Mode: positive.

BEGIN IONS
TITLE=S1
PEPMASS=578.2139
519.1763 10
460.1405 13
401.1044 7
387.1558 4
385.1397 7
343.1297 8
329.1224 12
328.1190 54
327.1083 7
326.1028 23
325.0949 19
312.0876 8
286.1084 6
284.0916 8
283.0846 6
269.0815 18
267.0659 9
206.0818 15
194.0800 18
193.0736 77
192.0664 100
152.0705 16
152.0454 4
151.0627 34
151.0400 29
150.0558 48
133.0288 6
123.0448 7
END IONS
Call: [M+H]+ of C30H31N3O9; a weak lead is CC(=O)NCCc1ccc2c(c1)OC(c1ccc3c(c1)OC(NC(C)=O)C(c1ccc(O)c(O)c1)O3)C(NC(C)=O)O2 or something close to it. Confidence 0.51. Retention 4.5 min.
Chance of each structure for C30H31N3O9 [M+H]+: CC(=O)NCCc1ccc2c(c1)OC(NC(C)=O)C(c1ccc3c(c1)OC(NC(C)=O)C(c1ccc(O)c(O)c1)O3)O2: 0.11 | CC(=O)NCCc1ccc2c(c1)OC(c1ccc3c(c1)OC(NC(C)=O)C(c1ccc(O)c(O)c1)O3)C(NC(C)=O)O2: 0.11 | CC(=O)NCCc1ccc2c(c1)OC(c1ccc3c(c1)OC(c1ccc(O)c(O)c1)C(NC(C)=O)O3)C(NC(C)=O)O2: 0.11 | CC(=O)NCCc1ccc2c(c1)OC(NC(C)=O)C(c1ccc3c(c1)OC(c1ccc(O)c(O)c1)C(NC(C)=O)O3)O2: 0.10 | none of these: 0.57
Annotated peaks: 519.1763: C28H27N2O8+ loss of C2H5NO | 460.1405: C26H22NO7+ loss of C4H10N2O2 | 401.1044: C24H17O6+ loss of C6H15N3O3 | 387.1558: C20H23N2O6+ loss of C10H9NO3 | 385.1397: C20H21N2O6+ loss of C10H11NO3 | 343.1297: C18H19N2O5+ | 328.1190: C18H18NO5+ | 326.1028: C18H16NO5+ | 325.0949: C15H17O8+ | 312.0876: C17H14NO5+ | 286.1084: C16H16NO4+ | 284.0916: C16H14NO4+ | 269.0815: C16H13O4+ | 267.0659: C16H11O4+ | 206.0818: C11H12NO3+ | 193.0736: C10H11NO3+• | 192.0664: C10H10NO3+ | 152.0705: C8H10NO2+ | 151.0627: C8H9NO2+• | 151.0400: C8H7O3+ | 150.0558: C8H8NO2+ | 133.0288: C8H5O2+ | 123.0448: C7H7O2+

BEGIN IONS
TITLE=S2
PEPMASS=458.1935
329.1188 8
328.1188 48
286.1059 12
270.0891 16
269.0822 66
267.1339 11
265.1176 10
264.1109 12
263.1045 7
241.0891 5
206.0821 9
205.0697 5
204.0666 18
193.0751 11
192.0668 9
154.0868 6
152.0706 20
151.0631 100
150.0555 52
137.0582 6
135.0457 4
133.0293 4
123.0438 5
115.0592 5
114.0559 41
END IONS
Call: Fragments with one fitting formula: 114.0559 C5H8NO2+. Tentative formulas, best first: C23H28N3O7+ (score 0.42, explains 100%). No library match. Retention 3.7 min.

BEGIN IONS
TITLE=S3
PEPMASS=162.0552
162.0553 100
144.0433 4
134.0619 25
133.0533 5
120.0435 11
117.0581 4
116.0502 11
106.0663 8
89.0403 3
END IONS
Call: Ion formula C9H8NO2+; adduct and structure open. A better scan would help confirm this. Retention 0.8 min.

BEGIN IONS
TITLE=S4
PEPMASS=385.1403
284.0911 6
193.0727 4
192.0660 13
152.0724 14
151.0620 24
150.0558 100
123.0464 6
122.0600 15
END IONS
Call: [M+H]+ of C20H20N2O6; a weak lead is N-Acetyldopamine dimer-2, CC(=O)NC=Cc1ccc2c(c1)OC(c1ccc(O)c(O)c1)C(NC(C)=O)O2 or something close to it. Confidence 0.52. Retention 4.0 min.
Chance of each structure for C20H20N2O6 [M+H]+: N-Acetyldopamine dimer-2, CC(=O)NC=Cc1ccc2c(c1)OC(c1ccc(O)c(O)c1)C(NC(C)=O)O2: 0.38 | CC(=O)NC=Cc1ccc2c(c1)OC(NC(C)=O)C(c1ccc(O)c(O)c1)O2: 0.30 | CC(=O)NC1Oc2ccc(C=C(N)C(C)=O)cc2OC1c1ccc(O)c(O)c1: 0.04 | none of these: 0.28
Annotated peaks: 193.0727: C7H13O6+ loss of C13H8N2 | 192.0660: C10H10NO3+ loss of C10H11NO3 | 152.0724: C8H10NO2+ | 150.0558: C8H8NO2+ | 122.0600: C7H8NO+

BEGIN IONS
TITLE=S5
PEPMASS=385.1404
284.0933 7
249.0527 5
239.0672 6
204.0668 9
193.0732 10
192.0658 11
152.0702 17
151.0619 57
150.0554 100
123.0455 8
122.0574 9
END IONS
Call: [M+H]+ of C20H20N2O6; a weak lead is N-Acetyldopamine dimer-2, CC(=O)NC=Cc1ccc2c(c1)OC(c1ccc(O)c(O)c1)C(NC(C)=O)O2 or something close to it. Class: Benzodioxanes. Confidence 0.52. Retention 4.3 min.
Chance of each structure for C20H20N2O6 [M+H]+: N-Acetyldopamine dimer-2, CC(=O)NC=Cc1ccc2c(c1)OC(c1ccc(O)c(O)c1)C(NC(C)=O)O2: 0.38 | CC(=O)NC=Cc1ccc2c(c1)OC(NC(C)=O)C(c1ccc(O)c(O)c1)O2: 0.30 | CC(=O)NC1Oc2ccc(C=C(N)C(C)=O)cc2OC1c1ccc(O)c(O)c1: 0.04 | none of these: 0.28
Annotated peaks: 284.0933: C16H14NO4+ loss of C4H7NO2 | 249.0527: C11H9N2O5+ loss of C9H12O | 239.0672: C10H11N2O5+ loss of C10H10O | 204.0668: C11H10NO3+ loss of C9H11NO3 | 193.0732: C10H11NO3+• | 192.0658: C10H10NO3+ loss of C10H11NO3 | 150.0554: C8H8NO2+ | 123.0455: C7H7O2+

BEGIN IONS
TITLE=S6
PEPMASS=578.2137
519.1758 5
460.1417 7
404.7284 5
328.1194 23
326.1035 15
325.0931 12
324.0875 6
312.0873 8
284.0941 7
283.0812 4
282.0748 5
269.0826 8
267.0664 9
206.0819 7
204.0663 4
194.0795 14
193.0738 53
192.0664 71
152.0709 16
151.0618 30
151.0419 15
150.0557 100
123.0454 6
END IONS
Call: [M+H]+ of C30H31N3O9; a weak lead is CC(=O)NCCc1ccc2c(c1)OC(c1ccc3c(c1)OC(NC(C)=O)C(c1ccc(O)c(O)c1)O3)C(NC(C)=O)O2 or something close to it. Class: Benzodioxanes. Confidence 0.51. Retention 4.6 min.
Chance of each structure for C30H31N3O9 [M+H]+: CC(=O)NCCc1ccc2c(c1)OC(NC(C)=O)C(c1ccc3c(c1)OC(NC(C)=O)C(c1ccc(O)c(O)c1)O3)O2: 0.11 | CC(=O)NCCc1ccc2c(c1)OC(c1ccc3c(c1)OC(NC(C)=O)C(c1ccc(O)c(O)c1)O3)C(NC(C)=O)O2: 0.11 | CC(=O)NCCc1ccc2c(c1)OC(c1ccc3c(c1)OC(c1ccc(O)c(O)c1)C(NC(C)=O)O3)C(NC(C)=O)O2: 0.11 | CC(=O)NCCc1ccc2c(c1)OC(NC(C)=O)C(c1ccc3c(c1)OC(c1ccc(O)c(O)c1)C(NC(C)=O)O3)O2: 0.10 | none of these: 0.57
Annotated peaks: 519.1758: C28H27N2O8+ loss of C2H5NO | 460.1417: C26H22NO7+ loss of C4H10N2O2 | 328.1194: C18H18NO5+ | 326.1035: C18H16NO5+ | 325.0931: C15H17O8+ | 324.0875: C18H14NO5+ | 312.0873: C17H14NO5+ | 284.0941: C16H14NO4+ | 269.0826: C16H13O4+ | 267.0664: C16H11O4+ | 206.0819: C11H12NO3+ | 204.0663: C11H10NO3+ | 193.0738: C10H11NO3+• | 192.0664: C10H10NO3+ | 152.0709: C8H10NO2+ | 150.0557: C8H8NO2+ | 123.0454: C7H7O2+

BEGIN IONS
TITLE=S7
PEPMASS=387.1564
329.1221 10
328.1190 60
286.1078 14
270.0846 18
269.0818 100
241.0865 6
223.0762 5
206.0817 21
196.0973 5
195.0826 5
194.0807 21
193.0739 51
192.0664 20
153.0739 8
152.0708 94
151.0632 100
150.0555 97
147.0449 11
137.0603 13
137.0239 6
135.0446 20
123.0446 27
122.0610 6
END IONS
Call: [M+H]+ of C20H22N2O6; a weak lead is N-Acetyldopamine dimer-3, CC(=O)NCCc1ccc2c(c1)OC(NC(C)=O)C(c1ccc(O)c(O)c1)O2 or something close to it. Confidence 0.52. Retention 3.7 min.
Chance of each structure for C20H22N2O6 [M+H]+: N-Acetyldopamine dimer-3, CC(=O)NCCc1ccc2c(c1)OC(NC(C)=O)C(c1ccc(O)c(O)c1)O2: 0.38 | N-Acetyldopamine dimer-1, CC(=O)NCCc1ccc2c(c1)OC(c1ccc(O)c(O)c1)C(NC(C)=O)O2: 0.35 | none of these: 0.27
Annotated peaks: 328.1190: C18H18NO5+ loss of C2H5NO | 286.1078: C16H16NO4+ loss of C4H7NO2 | 269.0818: C16H13O4+ loss of C4H10N2O2 | 241.0865: C15H13O3+ loss of C5H10N2O3 | 223.0762: C15H11O2+ loss of C5H12N2O4 | 206.0817: C11H12NO3+ loss of C9H11NO3 | 196.0973: C10H14NO3+ loss of C10H9NO3 | 193.0739: C10H11NO3+• | 192.0664: C10H10NO3+ loss of C10H13NO3 | 152.0708: C8H10NO2+ | 151.0632: C8H9NO2+• | 150.0555: C8H8NO2+ | 147.0449: C9H7O2+ | 137.0603: C8H9O2+ | 137.0239: C7H5O3+ | 135.0446: C8H7O2+ | 123.0446: C7H7O2+ | 122.0610: C7H8NO+

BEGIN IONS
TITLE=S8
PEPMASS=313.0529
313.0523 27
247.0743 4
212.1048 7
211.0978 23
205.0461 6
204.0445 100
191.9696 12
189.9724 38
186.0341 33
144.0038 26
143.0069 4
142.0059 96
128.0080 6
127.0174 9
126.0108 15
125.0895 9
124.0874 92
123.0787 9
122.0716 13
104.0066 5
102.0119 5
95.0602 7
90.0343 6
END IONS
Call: Ion formula C12H14ClN4O2S+; adduct and structure open. Confidence 0.99. Retention 4.2 min.
Annotated peaks: 313.0523: precursor | 247.0743: C12H12ClN4+ loss of H2O2S | 211.0978: C12H11N4+ loss of H3ClO2S | 189.9724: C6H5ClNO2S+ loss of C6H9N3 | 186.0341: C6H8N3O2S+ loss of C6H6ClN | 142.0059: C6H5ClNO+ loss of C6H9N3OS | 126.0108: C6H5ClN+ loss of C6H9N3O2S | 124.0874: C6H10N3+ loss of C6H4ClNO2S | 122.0716: C6H8N3+ loss of C6H6ClNO2S | 95.0602: C5H7N2+ | 90.0343: C6H4N+

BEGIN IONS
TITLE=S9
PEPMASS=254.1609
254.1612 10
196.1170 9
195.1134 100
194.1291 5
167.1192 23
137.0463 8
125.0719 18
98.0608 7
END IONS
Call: [M+H]+ of C11H19N5O2; a weak lead is Verpacamide A, NC(N)=NCCCC1NC(=O)C2CCCN2C1=O or something close to it. Confidence 0.58. Retention 0.4 min.
Chance of each structure for C11H19N5O2 [M+H]+: Verpacamide A, NC(N)=NCCCC1NC(=O)C2CCCN2C1=O: 0.58 | none of these: 0.42
Annotated peaks: 254.1612: precursor | 195.1134: C10H15N2O2+ loss of CH5N3 | 194.1291: C10H16N3O+ loss of CH4N2O | 167.1192: C9H15N2O+ loss of C2H5N3O | 137.0463: C5H5N4O+ loss of C6H15NO | 125.0719: C6H9N2O+ loss of C5H11N3O | 98.0608: C5H8NO+ loss of C6H12N4O

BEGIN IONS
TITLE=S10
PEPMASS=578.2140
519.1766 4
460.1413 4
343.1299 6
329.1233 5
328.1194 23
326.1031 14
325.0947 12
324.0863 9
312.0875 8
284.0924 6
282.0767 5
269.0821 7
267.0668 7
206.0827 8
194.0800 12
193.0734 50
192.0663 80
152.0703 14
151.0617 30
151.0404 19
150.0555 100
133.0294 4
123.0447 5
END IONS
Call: [M+H]+ of C30H31N3O9; a weak lead is CC(=O)NCCc1ccc2c(c1)OC(c1ccc3c(c1)OC(NC(C)=O)C(c1ccc(O)c(O)c1)O3)C(NC(C)=O)O2 or something close to it. Class: Benzodioxanes. Confidence 0.51. Retention 4.5 min.
Chance of each structure for C30H31N3O9 [M+H]+: CC(=O)NCCc1ccc2c(c1)OC(NC(C)=O)C(c1ccc3c(c1)OC(NC(C)=O)C(c1ccc(O)c(O)c1)O3)O2: 0.11 | CC(=O)NCCc1ccc2c(c1)OC(c1ccc3c(c1)OC(NC(C)=O)C(c1ccc(O)c(O)c1)O3)C(NC(C)=O)O2: 0.11 | CC(=O)NCCc1ccc2c(c1)OC(c1ccc3c(c1)OC(c1ccc(O)c(O)c1)C(NC(C)=O)O3)C(NC(C)=O)O2: 0.11 | CC(=O)NCCc1ccc2c(c1)OC(NC(C)=O)C(c1ccc3c(c1)OC(c1ccc(O)c(O)c1)C(NC(C)=O)O3)O2: 0.10 | none of these: 0.57
Annotated peaks: 519.1766: C28H27N2O8+ loss of C2H5NO | 460.1413: C26H22NO7+ loss of C4H10N2O2 | 343.1299: C18H19N2O5+ | 328.1194: C18H18NO5+ | 326.1031: C18H16NO5+ | 325.0947: C15H17O8+ | 312.0875: C17H14NO5+ | 284.0924: C16H14NO4+ | 282.0767: C16H12NO4+ | 269.0821: C16H13O4+ | 267.0668: C16H11O4+ | 206.0827: C11H12NO3+ | 193.0734: C10H11NO3+• | 192.0663: C10H10NO3+ | 151.0404: C8H7O3+ | 150.0555: C8H8NO2+ | 133.0294: C8H5O2+ | 123.0447: C7H7O2+

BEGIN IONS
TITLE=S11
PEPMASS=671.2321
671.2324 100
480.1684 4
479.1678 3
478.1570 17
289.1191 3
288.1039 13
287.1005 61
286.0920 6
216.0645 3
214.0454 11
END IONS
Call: Tentative formulas, best first: C29H39N2O16+ (score 0.25, explains 100%). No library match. Retention 4.3 min.

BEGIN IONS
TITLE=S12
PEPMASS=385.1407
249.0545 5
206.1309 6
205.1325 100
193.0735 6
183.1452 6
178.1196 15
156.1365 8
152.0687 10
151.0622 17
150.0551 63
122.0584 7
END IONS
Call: Ion formula probably C20H21N2O6+. A better scan would help confirm this. Retention 4.1 min.

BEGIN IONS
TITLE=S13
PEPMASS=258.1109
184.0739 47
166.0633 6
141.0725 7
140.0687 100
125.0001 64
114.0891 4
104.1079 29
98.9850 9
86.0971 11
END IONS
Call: Ion formula C8H21NO6P+; adduct and structure open. Confidence 1.00. Retention 0.3 min.
Annotated peaks: 184.0739: C5H15NO4P+ loss of C3H6O2 | 166.0633: C5H13NO3P+ loss of C3H8O3 | 125.0001: C2H6O4P+ loss of C6H15NO2 | 104.1079: C5H14NO+ loss of C3H7O5P | 98.9850: H4O4P+ loss of C8H17NO2 | 86.0971: C5H12N+ loss of C3H9O6P

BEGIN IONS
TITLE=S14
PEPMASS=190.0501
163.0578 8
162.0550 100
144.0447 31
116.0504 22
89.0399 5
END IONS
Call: [M+H]+ of C10H7NO3, probably Kynurenic acid, O=C(O)c1cc(=O)c2ccccc2[nH]1. Confidence 0.79. Retention 1.3 min.
Chance of each structure for C10H7NO3 [M+H]+: Kynurenic acid, O=C(O)c1cc(=O)c2ccccc2[nH]1: 0.79 | 8-hydroxy-2-quinolinecarboxylic acid, O=C(O)c1ccc2cccc(O)c2n1: 0.05 | none of these: 0.16
Annotated peaks: 162.0550: C9H8NO2+ loss of CO | 144.0447: C9H6NO+ loss of CH2O2 | 116.0504: C8H6N+ loss of C2H2O3 | 89.0399: C7H5+ loss of C3H3NO3

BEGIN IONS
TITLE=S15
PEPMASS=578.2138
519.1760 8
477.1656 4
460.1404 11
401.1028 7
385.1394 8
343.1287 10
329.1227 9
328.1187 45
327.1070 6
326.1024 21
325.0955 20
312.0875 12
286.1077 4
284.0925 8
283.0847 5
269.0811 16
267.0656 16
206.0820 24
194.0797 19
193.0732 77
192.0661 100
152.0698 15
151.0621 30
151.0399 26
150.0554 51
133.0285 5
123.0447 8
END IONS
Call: [M+H]+ of C30H31N3O9; a weak lead is CC(=O)NCCc1ccc2c(c1)OC(c1ccc3c(c1)OC(NC(C)=O)C(c1ccc(O)c(O)c1)O3)C(NC(C)=O)O2 or something close to it. Class: Benzodioxanes. Confidence 0.51. Retention 4.4 min.
Chance of each structure for C30H31N3O9 [M+H]+: CC(=O)NCCc1ccc2c(c1)OC(NC(C)=O)C(c1ccc3c(c1)OC(NC(C)=O)C(c1ccc(O)c(O)c1)O3)O2: 0.11 | CC(=O)NCCc1ccc2c(c1)OC(c1ccc3c(c1)OC(NC(C)=O)C(c1ccc(O)c(O)c1)O3)C(NC(C)=O)O2: 0.11 | CC(=O)NCCc1ccc2c(c1)OC(c1ccc3c(c1)OC(c1ccc(O)c(O)c1)C(NC(C)=O)O3)C(NC(C)=O)O2: 0.11 | CC(=O)NCCc1ccc2c(c1)OC(NC(C)=O)C(c1ccc3c(c1)OC(c1ccc(O)c(O)c1)C(NC(C)=O)O3)O2: 0.10 | none of these: 0.57
Annotated peaks: 519.1760: C28H27N2O8+ loss of C2H5NO | 477.1656: C26H25N2O7+ loss of C4H7NO2 | 460.1404: C26H22NO7+ loss of C4H10N2O2 | 401.1028: C24H17O6+ loss of C6H15N3O3 | 328.1187: C18H18NO5+ | 326.1024: C18H16NO5+ | 325.0955: C18H15NO5+• | 312.0875: C17H14NO5+ | 286.1077: C16H16NO4+ | 284.0925: C16H14NO4+ | 267.0656: C16H11O4+ | 206.0820: C11H12NO3+ | 192.0661: C10H10NO3+ | 151.0399: C8H7O3+ | 150.0554: C8H8NO2+ | 133.0285: C8H5O2+ | 123.0447: C7H7O2+

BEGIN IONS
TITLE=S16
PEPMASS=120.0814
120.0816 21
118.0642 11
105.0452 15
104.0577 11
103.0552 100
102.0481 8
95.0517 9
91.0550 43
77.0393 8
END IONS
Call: Ion formula C8H10N+; adduct and structure open. A better scan would help confirm this. Confidence 0.98. Retention 0.5 min.
Annotated peaks: 120.0816: precursor | 103.0552: C8H7+ loss of NH3 | 91.0550: C7H7+ loss of CH3N | 77.0393: C6H5+ loss of C2H5N

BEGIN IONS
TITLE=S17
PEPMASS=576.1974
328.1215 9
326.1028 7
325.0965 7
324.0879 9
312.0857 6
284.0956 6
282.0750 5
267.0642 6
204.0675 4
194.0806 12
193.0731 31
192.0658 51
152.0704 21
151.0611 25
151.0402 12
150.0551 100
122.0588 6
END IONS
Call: [M+H]+ of C30H29N3O9; a weak lead is CC(=O)NC=Cc1ccc2c(c1)OC(c1ccc3c(c1)OC(c1ccc(O)c(O)c1)C(NC(C)=O)O3)C(NC(C)=O)O2 or something close to it. Class: Benzodioxanes. Confidence 0.52. Retention 4.6 min.
Chance of each structure for C30H29N3O9 [M+H]+: CC(=O)NC=Cc1ccc2c(c1)OC(c1ccc3c(c1)OC(c1ccc(O)c(O)c1)C(NC(C)=O)O3)C(NC(C)=O)O2: 0.37 | CC(=O)NC=Cc1ccc2c(c1)OC(NC(C)=O)C(c1ccc3c(c1)OC(NC(C)=O)C(c1ccc(O)c(O)c1)O3)O2 (in silico): 0.03 | none of these: 0.60
Annotated peaks: 328.1215: C18H18NO5+ | 326.1028: C18H16NO5+ | 324.0879: C18H14NO5+ | 204.0675: C11H10NO3+ | 192.0658: C10H10NO3+ | 152.0704: C8H10NO2+ | 151.0402: C8H7O3+ | 150.0551: C8H8NO2+

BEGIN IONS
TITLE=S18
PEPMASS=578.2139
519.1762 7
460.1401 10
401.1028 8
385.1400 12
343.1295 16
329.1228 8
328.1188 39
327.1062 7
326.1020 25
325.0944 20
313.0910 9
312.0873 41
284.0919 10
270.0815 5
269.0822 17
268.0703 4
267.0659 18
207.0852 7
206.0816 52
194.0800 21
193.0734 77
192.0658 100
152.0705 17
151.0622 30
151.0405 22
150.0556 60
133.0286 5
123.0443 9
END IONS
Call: [M+H]+ of C30H31N3O9; a weak lead is CC(=O)NCCc1ccc2c(c1)OC(c1ccc3c(c1)OC(NC(C)=O)C(c1ccc(O)c(O)c1)O3)C(NC(C)=O)O2 or something close to it. Confidence 0.51. Retention 4.4 min.
Chance of each structure for C30H31N3O9 [M+H]+: CC(=O)NCCc1ccc2c(c1)OC(NC(C)=O)C(c1ccc3c(c1)OC(NC(C)=O)C(c1ccc(O)c(O)c1)O3)O2: 0.11 | CC(=O)NCCc1ccc2c(c1)OC(c1ccc3c(c1)OC(NC(C)=O)C(c1ccc(O)c(O)c1)O3)C(NC(C)=O)O2: 0.11 | CC(=O)NCCc1ccc2c(c1)OC(c1ccc3c(c1)OC(c1ccc(O)c(O)c1)C(NC(C)=O)O3)C(NC(C)=O)O2: 0.11 | CC(=O)NCCc1ccc2c(c1)OC(NC(C)=O)C(c1ccc3c(c1)OC(c1ccc(O)c(O)c1)C(NC(C)=O)O3)O2: 0.10 | none of these: 0.57
Annotated peaks: 519.1762: C28H27N2O8+ loss of C2H5NO | 401.1028: C24H17O6+ loss of C6H15N3O3 | 385.1400: C20H21N2O6+ loss of C10H11NO3 | 343.1295: C18H19N2O5+ | 328.1188: C18H18NO5+ | 325.0944: C15H17O8+ | 312.0873: C17H14NO5+ | 284.0919: C16H14NO4+ | 269.0822: C16H13O4+ | 267.0659: C16H11O4+ | 206.0816: C11H12NO3+ | 193.0734: C10H11NO3+• | 192.0658: C10H10NO3+ | 152.0705: C8H10NO2+ | 151.0405: C8H7O3+ | 150.0556: C8H8NO2+ | 133.0286: C8H5O2+ | 123.0443: C7H7O2+

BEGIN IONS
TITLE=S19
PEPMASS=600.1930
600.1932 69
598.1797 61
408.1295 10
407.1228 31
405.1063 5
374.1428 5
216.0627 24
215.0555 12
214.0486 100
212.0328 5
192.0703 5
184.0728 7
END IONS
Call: No confident formula. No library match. Retention 4.5 min.

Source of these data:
Source given for the study: food metagenome
Mass spectrometer: maXis
Method: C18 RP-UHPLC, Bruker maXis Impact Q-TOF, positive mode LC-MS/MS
Material: food and beverage
Extract: ethanol
Data set: Global Foodomics dataset 3500
